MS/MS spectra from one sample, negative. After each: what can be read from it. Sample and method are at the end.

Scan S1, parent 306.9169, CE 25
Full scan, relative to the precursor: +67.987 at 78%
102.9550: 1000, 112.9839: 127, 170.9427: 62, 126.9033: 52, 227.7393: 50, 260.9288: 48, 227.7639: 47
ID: Reads as inorganic or metal-containing ion. RT 1018 s.

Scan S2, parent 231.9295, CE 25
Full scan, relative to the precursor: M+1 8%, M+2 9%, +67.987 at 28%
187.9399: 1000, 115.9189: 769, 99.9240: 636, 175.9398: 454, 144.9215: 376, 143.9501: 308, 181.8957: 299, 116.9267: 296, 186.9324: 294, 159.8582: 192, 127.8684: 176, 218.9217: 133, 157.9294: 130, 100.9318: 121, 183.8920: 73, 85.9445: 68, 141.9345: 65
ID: Reads as inorganic or metal-containing ion. RT 1030 s.

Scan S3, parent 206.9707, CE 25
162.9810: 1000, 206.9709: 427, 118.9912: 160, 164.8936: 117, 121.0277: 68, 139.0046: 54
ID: Reads as inorganic or metal-containing ion. A better scan would help confirm this. RT 1028 s.

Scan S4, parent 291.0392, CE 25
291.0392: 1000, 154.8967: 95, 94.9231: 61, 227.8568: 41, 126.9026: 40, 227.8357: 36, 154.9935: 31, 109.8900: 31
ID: Reads as inorganic or metal-containing ion. RT 1034 s.

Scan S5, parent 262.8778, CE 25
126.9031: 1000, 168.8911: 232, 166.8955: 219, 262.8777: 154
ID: Reads as inorganic or metal-containing ion. RT 1027 s.

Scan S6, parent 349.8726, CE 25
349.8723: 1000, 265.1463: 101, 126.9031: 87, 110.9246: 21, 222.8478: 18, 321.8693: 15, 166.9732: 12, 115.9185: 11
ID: Reads as inorganic or metal-containing ion. RT 1030 s.

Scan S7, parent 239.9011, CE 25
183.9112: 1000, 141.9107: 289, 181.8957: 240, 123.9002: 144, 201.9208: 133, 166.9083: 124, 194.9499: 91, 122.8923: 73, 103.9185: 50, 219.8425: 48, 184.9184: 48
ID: Reads as inorganic or metal-containing ion. The spectrum may be mixed. RT 1023 s.

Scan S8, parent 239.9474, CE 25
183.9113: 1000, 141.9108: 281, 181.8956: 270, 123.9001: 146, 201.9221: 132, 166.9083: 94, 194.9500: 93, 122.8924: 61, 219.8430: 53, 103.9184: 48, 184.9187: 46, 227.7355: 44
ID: Reads as inorganic or metal-containing ion. The spectrum may be mixed. RT 1025 s.

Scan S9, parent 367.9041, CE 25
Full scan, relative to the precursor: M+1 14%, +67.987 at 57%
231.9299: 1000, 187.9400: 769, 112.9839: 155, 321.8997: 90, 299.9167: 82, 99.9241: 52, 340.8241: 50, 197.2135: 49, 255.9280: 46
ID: Reads as inorganic or metal-containing ion. RT 1033 s.

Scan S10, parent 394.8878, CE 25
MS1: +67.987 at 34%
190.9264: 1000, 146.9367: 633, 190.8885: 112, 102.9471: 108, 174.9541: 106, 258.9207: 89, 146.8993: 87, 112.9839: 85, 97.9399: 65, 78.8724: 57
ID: Reads as inorganic or metal-containing ion. RT 1032 s.

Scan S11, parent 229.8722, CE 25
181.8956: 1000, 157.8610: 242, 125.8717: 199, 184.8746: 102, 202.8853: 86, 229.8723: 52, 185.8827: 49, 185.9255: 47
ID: Reads as inorganic or metal-containing ion. The spectrum may be mixed. RT 1027 s.

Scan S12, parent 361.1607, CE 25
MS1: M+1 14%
236.1036: 1000 <C13H16O4-•>, 293.1742: 651 <C17H25O4->, 221.1525: 440 <C14H21O2->, 361.1598: 292 <C18H26NaO6- (precursor)>, 201.0882: 71 <C11H14NaO2->, 154.0749: 65, 76.9202: 64
ID: Ion C18H26NaO6-, likely [M-H+HCOONa]- of C17H26O4; structure open. Another ion of the same compound would help confirm this. RT 1025 s.

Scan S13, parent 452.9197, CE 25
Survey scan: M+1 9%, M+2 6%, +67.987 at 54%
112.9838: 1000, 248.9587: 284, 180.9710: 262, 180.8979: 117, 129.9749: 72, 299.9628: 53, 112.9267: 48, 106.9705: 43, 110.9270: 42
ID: Reads as inorganic or metal-containing ion. RT 1032 s.

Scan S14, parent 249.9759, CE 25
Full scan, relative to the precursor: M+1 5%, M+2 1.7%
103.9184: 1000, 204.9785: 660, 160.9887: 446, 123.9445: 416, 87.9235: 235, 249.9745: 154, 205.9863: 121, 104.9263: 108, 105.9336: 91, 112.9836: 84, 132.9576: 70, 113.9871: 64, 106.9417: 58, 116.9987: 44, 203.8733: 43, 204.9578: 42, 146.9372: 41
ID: Reads as inorganic or metal-containing ion. RT 1029 s.

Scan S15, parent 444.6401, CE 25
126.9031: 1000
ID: Reads as inorganic or metal-containing ion. RT 1026 s.

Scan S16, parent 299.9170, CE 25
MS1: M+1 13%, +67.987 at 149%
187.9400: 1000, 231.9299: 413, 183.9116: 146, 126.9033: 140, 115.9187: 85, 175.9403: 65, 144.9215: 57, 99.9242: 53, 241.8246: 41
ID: Reads as inorganic or metal-containing ion. RT 1019 s.

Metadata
Species: Mus musculus
MS platform: Thermo Q Exactive Plus Orbitrap
Treatment: high-fat diet
Material: liver
Method: negative mode, reversed phase C18
Time: 16 weeks
Genotype: wild type
Run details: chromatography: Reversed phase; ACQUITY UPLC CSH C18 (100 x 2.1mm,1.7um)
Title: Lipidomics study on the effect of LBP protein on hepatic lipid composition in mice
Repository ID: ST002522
